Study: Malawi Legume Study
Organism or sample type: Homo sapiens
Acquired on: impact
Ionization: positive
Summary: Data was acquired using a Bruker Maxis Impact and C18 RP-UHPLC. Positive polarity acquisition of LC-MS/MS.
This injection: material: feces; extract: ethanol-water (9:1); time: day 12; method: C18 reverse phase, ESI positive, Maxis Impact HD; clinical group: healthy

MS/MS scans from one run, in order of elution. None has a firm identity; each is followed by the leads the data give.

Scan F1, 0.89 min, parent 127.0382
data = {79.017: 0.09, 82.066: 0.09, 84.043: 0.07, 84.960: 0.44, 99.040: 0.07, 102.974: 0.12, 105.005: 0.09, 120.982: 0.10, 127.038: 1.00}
Likely inorganic or metal-containing ion. (p = 0.80)

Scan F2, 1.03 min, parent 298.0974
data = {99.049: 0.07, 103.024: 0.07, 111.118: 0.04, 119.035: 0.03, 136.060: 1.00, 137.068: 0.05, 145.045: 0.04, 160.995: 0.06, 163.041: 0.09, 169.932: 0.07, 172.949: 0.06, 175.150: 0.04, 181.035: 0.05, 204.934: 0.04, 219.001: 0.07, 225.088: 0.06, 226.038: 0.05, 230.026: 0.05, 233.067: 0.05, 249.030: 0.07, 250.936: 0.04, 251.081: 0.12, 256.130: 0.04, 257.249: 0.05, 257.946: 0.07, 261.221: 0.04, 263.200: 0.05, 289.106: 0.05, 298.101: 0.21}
Best ion formula, uncertain: C11H16N5O3S+. Likely class: 5'-deoxyribonucleosides. (p = 0.66).
Structure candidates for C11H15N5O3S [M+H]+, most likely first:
- 5'-methylthioadenosine, CSCC1OC(n2cnc3c(N)ncnc32)C(O)C1O: 0.38
- CSC1C(O)C(CO)OC1n1cnc2c(N)ncnc21: 0.05
- something else: 0.57
Fragment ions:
- 111.118: C8H15+
- 145.045: C5H9N2OS+
- 181.035: C6H5N4O3+
- 233.067: C10H9N4O3+
- 298.101: C11H16N5O3S+ precursor

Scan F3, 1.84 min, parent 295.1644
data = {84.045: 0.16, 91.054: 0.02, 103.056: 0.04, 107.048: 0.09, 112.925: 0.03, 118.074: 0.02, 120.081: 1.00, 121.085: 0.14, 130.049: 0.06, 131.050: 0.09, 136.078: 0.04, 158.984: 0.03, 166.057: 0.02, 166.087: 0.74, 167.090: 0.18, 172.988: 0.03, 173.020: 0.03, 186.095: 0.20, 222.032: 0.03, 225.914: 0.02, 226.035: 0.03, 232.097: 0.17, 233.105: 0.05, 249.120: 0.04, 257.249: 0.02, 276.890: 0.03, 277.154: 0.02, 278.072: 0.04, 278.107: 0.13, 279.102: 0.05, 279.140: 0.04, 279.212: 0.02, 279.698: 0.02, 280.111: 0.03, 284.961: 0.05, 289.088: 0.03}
Likely formula C15H22N2O4 ([M+H]+, ion C15H23N2O4+). (p = 0.76).
Fragment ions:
- 84.045: C4H6NO+
- 107.048: C7H7O+
- 120.081: C8H10N+
- 130.049: C5H8NO3+
- 131.050: C9H7O+
- 136.078: C8H10NO+
- 166.087: C9H12NO2+
- 232.097: C13H14NO3+

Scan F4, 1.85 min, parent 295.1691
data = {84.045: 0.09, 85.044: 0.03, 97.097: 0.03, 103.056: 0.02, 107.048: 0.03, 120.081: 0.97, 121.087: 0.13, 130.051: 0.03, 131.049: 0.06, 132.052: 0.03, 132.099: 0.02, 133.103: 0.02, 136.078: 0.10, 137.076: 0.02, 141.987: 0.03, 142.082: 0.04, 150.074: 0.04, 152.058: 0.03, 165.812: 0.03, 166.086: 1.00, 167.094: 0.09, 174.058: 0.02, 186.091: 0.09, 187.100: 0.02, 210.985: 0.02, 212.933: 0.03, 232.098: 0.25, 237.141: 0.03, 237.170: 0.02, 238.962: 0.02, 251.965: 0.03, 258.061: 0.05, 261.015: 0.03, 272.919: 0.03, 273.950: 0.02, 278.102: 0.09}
Best ion formula, uncertain: C15H23N2O4+. (p = 0.70).
Fragment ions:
- 84.045: C4H6NO+
- 120.081: C8H10N+
- 131.049: C9H7O+
- 136.078: C8H10NO+
- 166.086: C9H12NO2+
- 186.091: C12H12NO+
- 232.098: C13H14NO3+

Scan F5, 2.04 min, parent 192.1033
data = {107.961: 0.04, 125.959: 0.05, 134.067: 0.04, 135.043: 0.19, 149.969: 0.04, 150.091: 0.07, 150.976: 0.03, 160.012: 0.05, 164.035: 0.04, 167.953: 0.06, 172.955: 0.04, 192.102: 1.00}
Best ion formula, uncertain: C11H14NO2+.

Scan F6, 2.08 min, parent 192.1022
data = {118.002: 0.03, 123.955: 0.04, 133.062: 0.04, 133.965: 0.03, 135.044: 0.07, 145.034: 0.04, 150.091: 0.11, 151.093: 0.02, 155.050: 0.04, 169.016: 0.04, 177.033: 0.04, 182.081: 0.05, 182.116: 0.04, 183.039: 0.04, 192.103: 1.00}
Composition C11H14NO2+; not identified further. This scan alone may not settle the call.

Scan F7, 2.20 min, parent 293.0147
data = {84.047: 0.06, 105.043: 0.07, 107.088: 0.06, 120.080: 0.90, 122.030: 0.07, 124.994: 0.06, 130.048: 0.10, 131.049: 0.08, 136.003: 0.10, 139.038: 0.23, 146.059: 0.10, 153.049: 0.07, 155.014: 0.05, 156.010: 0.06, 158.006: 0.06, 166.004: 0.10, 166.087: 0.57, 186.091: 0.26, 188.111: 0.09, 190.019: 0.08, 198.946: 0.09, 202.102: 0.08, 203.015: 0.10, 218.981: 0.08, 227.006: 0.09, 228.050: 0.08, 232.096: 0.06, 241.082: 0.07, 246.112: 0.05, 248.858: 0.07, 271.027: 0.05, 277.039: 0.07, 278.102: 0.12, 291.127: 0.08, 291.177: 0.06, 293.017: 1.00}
Likely sulfamethizole, Cc1nnc(NS(=O)(=O)c2ccc(N)cc2)s1 or a close isomer (C9H10N4O2S2, [M+Na]+). Likely class: Benzene and substituted derivatives. This scan alone may not settle the call. (p = 0.76).
Structure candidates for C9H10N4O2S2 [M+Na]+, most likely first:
- sulfamethizole, Cc1nnc(NS(=O)(=O)c2ccc(N)cc2)s1: 0.24
- something else: 0.76
Fragment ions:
- 120.080: C8H10N+
- 146.059: C7H9NNaO+
- 153.049: C7H9N2S+
- 155.014: C5H8NaO2S+
- 166.004: C4H5N3NaOS+
- 293.017: C9H10N4NaO2S2+ precursor

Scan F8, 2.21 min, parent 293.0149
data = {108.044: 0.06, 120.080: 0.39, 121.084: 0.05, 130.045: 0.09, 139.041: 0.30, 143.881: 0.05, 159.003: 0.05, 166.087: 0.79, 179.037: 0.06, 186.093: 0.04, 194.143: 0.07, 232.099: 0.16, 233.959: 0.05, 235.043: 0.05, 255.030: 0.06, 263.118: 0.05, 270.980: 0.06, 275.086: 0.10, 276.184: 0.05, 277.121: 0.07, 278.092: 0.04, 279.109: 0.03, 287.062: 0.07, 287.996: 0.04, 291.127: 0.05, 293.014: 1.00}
Likely sulfamethizole, Cc1nnc(NS(=O)(=O)c2ccc(N)cc2)s1 or a close isomer (C9H10N4O2S2, [M+Na]+). This scan alone may not settle the call. (p = 0.76).
Structure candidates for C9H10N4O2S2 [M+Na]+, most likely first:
- sulfamethizole, Cc1nnc(NS(=O)(=O)c2ccc(N)cc2)s1: 0.24
- something else: 0.76
Fragment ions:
- 108.044: C6H6NO+
- 130.045: C4H8N3S+
- 179.037: C5H8N4NaS+
- 293.014: C9H10N4NaO2S2+ precursor

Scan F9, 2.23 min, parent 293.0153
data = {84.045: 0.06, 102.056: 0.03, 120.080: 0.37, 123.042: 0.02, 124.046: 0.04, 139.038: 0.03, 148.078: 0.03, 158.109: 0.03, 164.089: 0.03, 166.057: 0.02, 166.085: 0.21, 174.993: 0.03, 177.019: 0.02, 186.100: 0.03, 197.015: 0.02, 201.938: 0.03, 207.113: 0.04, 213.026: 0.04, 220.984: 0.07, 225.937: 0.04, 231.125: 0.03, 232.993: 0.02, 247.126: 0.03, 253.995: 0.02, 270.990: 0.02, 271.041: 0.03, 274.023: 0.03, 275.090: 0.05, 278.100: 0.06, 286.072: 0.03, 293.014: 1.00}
Likely sulfamethizole, Cc1nnc(NS(=O)(=O)c2ccc(N)cc2)s1 or a close isomer (C9H10N4O2S2, [M+Na]+). Likely class: Benzene and substituted derivatives. This scan alone may not settle the call. (p = 0.76).
Structure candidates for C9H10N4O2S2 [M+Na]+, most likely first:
- sulfamethizole, Cc1nnc(NS(=O)(=O)c2ccc(N)cc2)s1: 0.24
- something else: 0.76
Fragment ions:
- 84.045: C4H6NO+
- 102.056: C4H8NO2+
- 120.080: C8H10N+
- 123.042: C5H8NaO2+
- 174.993: C6H4N2NaOS+
- 232.993: C7H6N4NaS2+
- 293.014: C9H10N4NaO2S2+ precursor

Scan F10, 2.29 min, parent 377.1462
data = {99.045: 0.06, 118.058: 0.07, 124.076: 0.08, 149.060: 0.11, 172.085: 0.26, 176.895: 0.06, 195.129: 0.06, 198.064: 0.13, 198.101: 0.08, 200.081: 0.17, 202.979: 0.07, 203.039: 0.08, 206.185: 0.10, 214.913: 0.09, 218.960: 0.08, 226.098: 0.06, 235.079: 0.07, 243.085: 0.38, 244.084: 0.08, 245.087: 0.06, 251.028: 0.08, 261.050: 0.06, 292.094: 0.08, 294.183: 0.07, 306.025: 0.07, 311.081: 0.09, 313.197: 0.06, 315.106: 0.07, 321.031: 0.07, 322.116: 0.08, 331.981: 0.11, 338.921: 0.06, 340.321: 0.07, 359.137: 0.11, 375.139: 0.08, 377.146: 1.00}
[M+H]+ of C17H20N4O6, probably Riboflavin, Cc1cc2nc3c(=O)[nH]c(=O)nc-3n(CC(O)C(O)C(O)CO)c2cc1C. Likely class: Pteridines and derivatives. (p = 0.71).
Structure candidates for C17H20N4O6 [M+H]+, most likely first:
- Riboflavin, Cc1cc2nc3c(=O)[nH]c(=O)nc-3n(CC(O)C(O)C(O)CO)c2cc1C: 0.71
- Cc1cc2nc3[nH]c(=O)n(CC(O)C(O)C(O)CO)c(=O)c3nc2cc1C: 0.07
- Cc1cc2nc(-c3nnco3)c(=O)n(CC(O)C(O)C(O)CO)c2cc1C: 0.06
- Cc1cccc2c1nc1c(=O)n(C)c(=O)nc-1n2CC(O)C(O)C(O)CO: 0.04
- something else: 0.12
Fragment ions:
- 99.045: C5H7O2+
- 124.076: C7H10NO+
- 149.060: C9H9O2+
- 226.098: C13H12N3O+
- 244.084: C10H14NO6+
- 261.050: C12H9N2O5+
- 292.094: C13H14N3O5+
- 311.081: C15H11N4O4+
- 359.137: C17H19N4O5+

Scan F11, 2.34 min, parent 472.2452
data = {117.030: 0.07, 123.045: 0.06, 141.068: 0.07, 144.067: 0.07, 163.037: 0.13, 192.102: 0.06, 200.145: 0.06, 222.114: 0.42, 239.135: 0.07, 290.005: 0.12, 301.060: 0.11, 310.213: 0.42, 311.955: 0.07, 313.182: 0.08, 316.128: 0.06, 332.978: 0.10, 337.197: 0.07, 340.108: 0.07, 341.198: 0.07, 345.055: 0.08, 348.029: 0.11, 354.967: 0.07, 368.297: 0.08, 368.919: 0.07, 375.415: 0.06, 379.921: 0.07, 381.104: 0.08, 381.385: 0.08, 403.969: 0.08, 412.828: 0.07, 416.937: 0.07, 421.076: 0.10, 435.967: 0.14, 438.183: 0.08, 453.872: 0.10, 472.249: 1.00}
Composition C25H34N3O6+; not identified further. This scan alone may not settle the call.

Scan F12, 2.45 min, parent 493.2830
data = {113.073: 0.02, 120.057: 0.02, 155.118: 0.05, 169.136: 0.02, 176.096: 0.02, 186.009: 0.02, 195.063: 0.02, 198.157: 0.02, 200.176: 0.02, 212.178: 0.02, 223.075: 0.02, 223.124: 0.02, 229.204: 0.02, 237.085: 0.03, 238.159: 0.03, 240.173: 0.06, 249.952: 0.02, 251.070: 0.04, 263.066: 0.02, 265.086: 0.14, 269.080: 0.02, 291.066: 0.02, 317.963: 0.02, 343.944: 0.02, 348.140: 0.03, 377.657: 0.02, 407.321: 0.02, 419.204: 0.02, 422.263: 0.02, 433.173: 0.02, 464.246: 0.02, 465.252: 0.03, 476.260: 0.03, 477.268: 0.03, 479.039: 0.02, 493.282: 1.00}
Tentatively O=C1C2c3cc(ccc3OC2c2ccc(O)cc2)C2CC(O)=NCCCN1CCCCNCCCN2 or a related isomer (C28H36N4O4, [M+H]+). This scan alone may not settle the call. (p = 0.51).
Structure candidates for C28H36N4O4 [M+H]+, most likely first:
- O=C1C2c3cc(ccc3OC2c2ccc(O)cc2)C2CC(O)=NCCCN1CCCCNCCCN2: 0.38
- O=C1CC2NCCCNCCCCN(CCCN1)C(=O)C1c3c(cccc32)OC1c1ccc(O)cc1: 0.11
- O=C1CC2NCCCNCCCCN(CCCN1)C(=O)C=Cc1ccc(O)c(c1)Oc1ccc2cc1: 0.05
- something else: 0.46
Fragment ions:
- 113.073: C5H9N2O+
- 120.057: C6H6N3+
- 155.118: C8H15N2O+
- 169.136: C9H17N2O+
- 200.176: C10H22N3O+
- 212.178: C11H22N3O+
- 223.124: C15H15N2+
- 229.204: C11H25N4O+
- 240.173: C12H22N3O2+
- 265.086: C17H13O3+
- 291.066: C18H11O4+
- 465.252: C26H33N4O4+
- 476.260: C28H34N3O4+
- 493.282: C28H37N4O4+ precursor

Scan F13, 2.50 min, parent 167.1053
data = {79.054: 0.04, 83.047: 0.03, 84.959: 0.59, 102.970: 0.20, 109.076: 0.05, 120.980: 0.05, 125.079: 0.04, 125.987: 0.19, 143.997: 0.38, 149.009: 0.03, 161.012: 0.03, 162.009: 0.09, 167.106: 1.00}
Likely inorganic or metal-containing ion. This scan alone may not settle the call. (p = 0.74)

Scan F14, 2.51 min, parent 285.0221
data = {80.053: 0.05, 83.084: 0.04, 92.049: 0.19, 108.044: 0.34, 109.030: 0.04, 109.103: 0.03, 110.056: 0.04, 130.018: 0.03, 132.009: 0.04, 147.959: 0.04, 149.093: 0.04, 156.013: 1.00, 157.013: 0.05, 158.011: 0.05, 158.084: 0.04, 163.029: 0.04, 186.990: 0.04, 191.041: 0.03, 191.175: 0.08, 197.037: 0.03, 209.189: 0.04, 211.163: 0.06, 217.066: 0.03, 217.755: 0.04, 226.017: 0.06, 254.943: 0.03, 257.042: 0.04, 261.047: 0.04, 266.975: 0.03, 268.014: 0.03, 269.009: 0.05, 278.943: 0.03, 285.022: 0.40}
[M+H]+ of C10H9ClN4O2S; best candidate, uncertain: Sulfachloropyridazine, Nc1ccc(S(=O)(=O)Nc2ccc(Cl)nn2)cc1. Likely class: Benzene and substituted derivatives. This scan alone may not settle the call. (p = 0.54).
Structure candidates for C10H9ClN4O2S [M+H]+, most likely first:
- Sulfachloropyridazine, Nc1ccc(S(=O)(=O)Nc2ccc(Cl)nn2)cc1: 0.54
- Sulfaclozine, Nc1ccc(S(=O)(=O)Nc2cncc(Cl)n2)cc1: 0.33
- sulfachlorpyrazine, Nc1ccc(S(=O)(=O)Nc2cnc(Cl)cn2)cc1: 0.03
- something else: 0.10
Fragment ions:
- 92.049: C6H6N+
- 108.044: C6H6NO+
- 109.030: C6H5O2+
- 156.013: C6H6NO2S+
- 158.011: C5H5ClN3O+
- 285.022: C10H10ClN4O2S+ precursor

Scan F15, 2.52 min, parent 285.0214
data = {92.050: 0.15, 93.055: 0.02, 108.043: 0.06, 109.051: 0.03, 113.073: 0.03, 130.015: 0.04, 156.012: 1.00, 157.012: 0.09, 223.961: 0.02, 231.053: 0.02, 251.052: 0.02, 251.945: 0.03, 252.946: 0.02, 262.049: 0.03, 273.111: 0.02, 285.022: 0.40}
[M+H]+ of C10H9ClN4O2S, probably Sulfachloropyridazine, Nc1ccc(S(=O)(=O)Nc2ccc(Cl)nn2)cc1. Likely class: Benzene and substituted derivatives. (p = 0.87).
Structure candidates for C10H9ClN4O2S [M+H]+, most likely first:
- Sulfachloropyridazine, Nc1ccc(S(=O)(=O)Nc2ccc(Cl)nn2)cc1: 0.87
- Sulfaclozine, Nc1ccc(S(=O)(=O)Nc2cncc(Cl)n2)cc1: 0.04
- something else: 0.09
Fragment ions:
- 92.050: C6H6N+ (*c1ccc(N)cc1)
- 156.012: C6H6NO2S+ (*S(=O)(=O)c1ccc(N)cc1)
- 285.022: C10H10ClN4O2S+ precursor

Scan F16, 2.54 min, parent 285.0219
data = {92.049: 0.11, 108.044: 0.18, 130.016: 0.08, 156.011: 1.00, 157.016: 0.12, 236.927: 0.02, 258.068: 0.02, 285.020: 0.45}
[M+H]+ of C10H9ClN4O2S, probably Sulfachloropyridazine, Nc1ccc(S(=O)(=O)Nc2ccc(Cl)nn2)cc1. Likely class: Benzene and substituted derivatives. (p = 0.89).
Structure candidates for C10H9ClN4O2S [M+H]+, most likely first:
- Sulfachloropyridazine, Nc1ccc(S(=O)(=O)Nc2ccc(Cl)nn2)cc1: 0.89
- Sulfaclozine, Nc1ccc(S(=O)(=O)Nc2cncc(Cl)n2)cc1: 0.04
- something else: 0.07
Fragment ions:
- 92.049: C6H6N+ (*c1ccc(N)cc1)
- 130.016: C4H5ClN3+ (*Nc1ccc(Cl)nn1)
- 156.011: C6H6NO2S+ (*S(=O)(=O)c1ccc(N)cc1)
- 285.020: C10H10ClN4O2S+ precursor
